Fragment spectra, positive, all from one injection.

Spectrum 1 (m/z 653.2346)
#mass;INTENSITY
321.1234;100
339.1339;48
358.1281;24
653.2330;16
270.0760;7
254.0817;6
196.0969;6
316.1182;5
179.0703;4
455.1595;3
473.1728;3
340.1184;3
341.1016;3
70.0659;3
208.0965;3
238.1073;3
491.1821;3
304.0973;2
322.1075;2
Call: Ranked ion formulas (unconfirmed): C33H37N2O12+ (score 0.09, explains 100%). Retention 261 s.

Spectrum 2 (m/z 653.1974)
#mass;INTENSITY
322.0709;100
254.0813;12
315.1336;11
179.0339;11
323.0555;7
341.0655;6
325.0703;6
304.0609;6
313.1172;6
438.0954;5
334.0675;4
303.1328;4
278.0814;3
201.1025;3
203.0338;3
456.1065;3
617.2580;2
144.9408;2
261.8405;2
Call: Ranked ion formulas (unconfirmed): C32H33N2O13+ (score 0.10, explains 89%). Retention 277 s.

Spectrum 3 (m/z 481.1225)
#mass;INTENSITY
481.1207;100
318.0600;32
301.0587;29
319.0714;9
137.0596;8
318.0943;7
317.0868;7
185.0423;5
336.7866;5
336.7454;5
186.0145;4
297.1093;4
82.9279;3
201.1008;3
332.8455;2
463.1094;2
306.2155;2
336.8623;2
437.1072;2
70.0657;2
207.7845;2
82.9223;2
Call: Mass differences fit C6H10O5 to 319.0714, C6H12O6 to 301.0587. Low-mass fragments fit 70.0657 C4H8N+. Ranked ion formulas (unconfirmed): C22H22N2NaO9+ (score 0.14, explains 75%). Retention 232 s.

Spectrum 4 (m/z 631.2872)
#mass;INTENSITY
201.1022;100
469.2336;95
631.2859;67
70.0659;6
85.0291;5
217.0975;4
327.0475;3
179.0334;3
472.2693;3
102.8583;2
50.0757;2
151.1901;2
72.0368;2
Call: Mass differences fit C6H10O5 to 469.2336. Low-mass fragments fit 70.0659 C4H8N+. Ranked ion formulas (unconfirmed): C32H43N2O11+ (score 0.10, explains 81%). Retention 234 s.

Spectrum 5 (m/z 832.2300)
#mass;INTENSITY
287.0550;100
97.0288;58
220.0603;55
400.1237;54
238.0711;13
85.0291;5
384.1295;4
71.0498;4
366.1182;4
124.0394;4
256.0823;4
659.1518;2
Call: Low-mass fragments fit 97.0288 C5H5O2+, 85.0291 C4H5O2+. Retention 269 s.

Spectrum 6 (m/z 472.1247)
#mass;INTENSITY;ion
310.0708;100;C17H12NO5+
292.0602;29;C17H10NO4+
179.0338;22;C9H7O4+
132.0442;5;C8H6NO+
200.0946;5;
201.0993;4;
293.0923;2;
264.0651;2;
Call: Likely formula C23H21NO10 ([M+H]+, ion C23H22NO10+). Retention 278 s.

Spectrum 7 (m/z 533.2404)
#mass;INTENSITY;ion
201.1022;100;C12H13N2O+
533.2390;36;C29H33N4O6+ (precursor)
501.2124;34;C28H29N4O5+ (CH4O lost)
200.0942;15;C12H12N2O+•
505.2442;12;C28H33N4O5+ (CO lost)
473.2183;10;C27H29N4O4+ (C2H4O2 lost)
275.1034;5;C14H15N2O4+
70.0659;5;C4H8N+
432.1584;3;
483.2047;2;
301.1170;2;
Call: Best ion formula, uncertain: C29H33N4O6+. Retention 242 s.
Possible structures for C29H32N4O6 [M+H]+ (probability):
- COC(=O)CC(c1ccc2c(c1)n(C)c(=O)n2C)c1oc(CN2CCN(c3ccccc3)CC2)cc(=O)c1O (in silico), p=0.13
- none of these, p=0.87

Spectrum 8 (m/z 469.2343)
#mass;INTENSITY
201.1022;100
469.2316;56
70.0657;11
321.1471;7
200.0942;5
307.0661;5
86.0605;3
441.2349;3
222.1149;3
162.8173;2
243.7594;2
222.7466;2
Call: Low-mass fragments fit 70.0657 C4H8N+. Retention 283 s.

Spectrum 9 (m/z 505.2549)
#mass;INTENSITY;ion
505.2546;100;C26H37N2O8+ (precursor)
343.2012;52;C20H27N2O3+
223.1229;34;C15H15N2+
325.1909;29;C20H25N2O2+
307.1801;28;C20H23N2O+
225.1020;23;C14H13N2O+
487.2435;15;C26H35N2O7+ (H2O lost)
269.1282;12;C16H17N2O2+
289.1696;9;
309.1963;3;C20H25N2O+
251.1175;3;C16H15N2O+
225.1239;2;
201.1017;1;
85.0288;1;
487.3095;1;
127.0391;1;
470.2074;1;
Call: Likely formula C26H36N2O8 ([M+H]+, ion C26H37N2O8+). Retention 248 s.

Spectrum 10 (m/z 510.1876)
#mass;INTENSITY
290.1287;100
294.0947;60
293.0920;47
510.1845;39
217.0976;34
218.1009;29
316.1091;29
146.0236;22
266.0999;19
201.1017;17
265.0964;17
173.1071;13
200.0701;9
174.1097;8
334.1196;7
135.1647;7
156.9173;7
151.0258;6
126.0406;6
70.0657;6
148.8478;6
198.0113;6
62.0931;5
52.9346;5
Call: Low-mass fragments fit 173.1071 C11H13N2+, 70.0657 C4H8N+. Retention 291 s.

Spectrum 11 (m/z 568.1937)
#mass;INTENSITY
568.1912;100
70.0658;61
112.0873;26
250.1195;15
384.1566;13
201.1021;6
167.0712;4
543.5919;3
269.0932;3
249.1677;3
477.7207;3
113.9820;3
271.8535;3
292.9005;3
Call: Low-mass fragments fit 167.0712 C9H11O3+, 70.0658 C4H8N+. Often a marker: 70.0658 (proline immonium); isomers are possible. Retention 264 s.

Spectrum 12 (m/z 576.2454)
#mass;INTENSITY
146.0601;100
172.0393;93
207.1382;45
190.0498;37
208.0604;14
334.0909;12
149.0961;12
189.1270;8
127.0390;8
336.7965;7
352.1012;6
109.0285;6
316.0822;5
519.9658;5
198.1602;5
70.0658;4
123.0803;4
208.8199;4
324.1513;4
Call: Low-mass fragments fit 109.0285 C6H5O2+. Ranked ion formulas (unconfirmed): C29H38NO11+ (score 0.36, explains 85%). Retention 287 s.

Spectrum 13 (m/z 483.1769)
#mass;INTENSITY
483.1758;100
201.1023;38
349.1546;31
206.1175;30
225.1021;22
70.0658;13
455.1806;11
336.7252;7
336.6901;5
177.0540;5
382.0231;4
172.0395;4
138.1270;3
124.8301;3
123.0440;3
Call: Low-mass fragments fit 70.0658 C4H8N+. Often a marker: 70.0658 (proline immonium); isomers are possible. Ranked ion formulas (unconfirmed): C25H27N2O8+ (score 0.25, explains 77%); C26H31N2O3S2+ (score 0.08, explains 77%). Retention 257 s.

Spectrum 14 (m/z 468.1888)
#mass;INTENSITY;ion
468.1873;100;C22H30NO10+ (precursor)
407.1707;35;C21H27O8+ (CH3NO2 lost)
451.1617;23;C22H27O10+ (NH3 lost)
336.7359;5;
390.1443;4;
362.1485;3;
434.1363;3;
327.1347;3;
336.7906;3;
336.7004;2;
346.1542;2;
70.0659;2;C4H8N+
82.9717;2;
85.9663;2;
72.0041;2;
54.9505;2;
66.9293;2;
Call: Best ion formula, uncertain: C22H30NO10+. This scan alone may not settle the call. Retention 239 s.

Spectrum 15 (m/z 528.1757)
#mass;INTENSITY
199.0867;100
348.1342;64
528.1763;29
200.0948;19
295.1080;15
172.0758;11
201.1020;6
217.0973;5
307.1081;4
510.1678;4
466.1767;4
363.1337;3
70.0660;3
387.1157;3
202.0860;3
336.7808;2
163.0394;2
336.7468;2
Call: Ranked ion formulas (unconfirmed): C29H26N3O7+ (score 0.14, explains 92%). Retention 271 s.

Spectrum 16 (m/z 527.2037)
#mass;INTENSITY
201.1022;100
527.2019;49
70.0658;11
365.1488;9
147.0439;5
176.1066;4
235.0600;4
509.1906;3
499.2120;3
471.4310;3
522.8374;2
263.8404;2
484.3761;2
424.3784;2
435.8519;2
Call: Low-mass fragments fit 70.0658 C4H8N+. Ranked ion formulas (unconfirmed): C27H31N2O9+ (score 0.17, explains 69%). Retention 115 s.

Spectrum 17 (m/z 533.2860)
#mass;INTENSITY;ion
533.2879;100;C28H41N2O8+ (precursor)
371.2330;91;C22H31N2O3+
70.0659;74;C4H8N+
201.1022;56;C12H13N2O+
501.2145;8;
353.2193;7;
284.1638;5;C18H22NO2+
505.2876;5;
156.9985;4;C2H5O8+
486.5789;4;
94.9649;3;
64.9046;3;
81.0052;3;
Call: Best ion formula, uncertain: C28H41N2O8+. Retention 236 s.
Possible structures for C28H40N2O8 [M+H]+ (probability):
- Cc1cc(-c2cccc(OC3OC(CO)C(O)C(O)C3O)c2NC(=O)CCCCCCCCCO)ccn1 (in silico), p=0.08
- CCC12CCCN3CCC4(c5ccc(OC6OC(CO)C(O)C(O)C6O)c(OC)c5N(C(C)=O)C4CC1)C32 (in silico), p=0.03
- none of these, p=0.89

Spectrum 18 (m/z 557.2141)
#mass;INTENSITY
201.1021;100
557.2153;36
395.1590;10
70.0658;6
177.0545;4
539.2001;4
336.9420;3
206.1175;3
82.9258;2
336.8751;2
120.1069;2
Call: Low-mass fragments fit 70.0658 C4H8N+. Ranked ion formulas (unconfirmed): C28H33N2O10+ (score 0.22, explains 70%). Retention 116 s.

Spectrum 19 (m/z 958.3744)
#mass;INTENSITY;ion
728.2717;100;C40H42NO12+
416.1593;29;C24H22N3O4+
760.3011;19;
746.2737;18;
587.1893;13;
313.1185;8;C17H17N2O4+
609.2390;8;
434.1676;7;
336.7765;6;
714.5614;6;
336.8090;6;
670.6103;6;
398.1505;6;
921.2911;5;
588.2006;5;
448.6591;5;
105.9596;4;
Call: Likely formula C24H26N2O8 ([2M+NH4]+, ion C48H56N5O16+). Another ion of the same compound would help confirm this. Retention 295 s.

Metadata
Organism: Indigofera tinctoria
Acquired on: Orbitrap Fusion
Setting: botanical garden, adult live plants
Data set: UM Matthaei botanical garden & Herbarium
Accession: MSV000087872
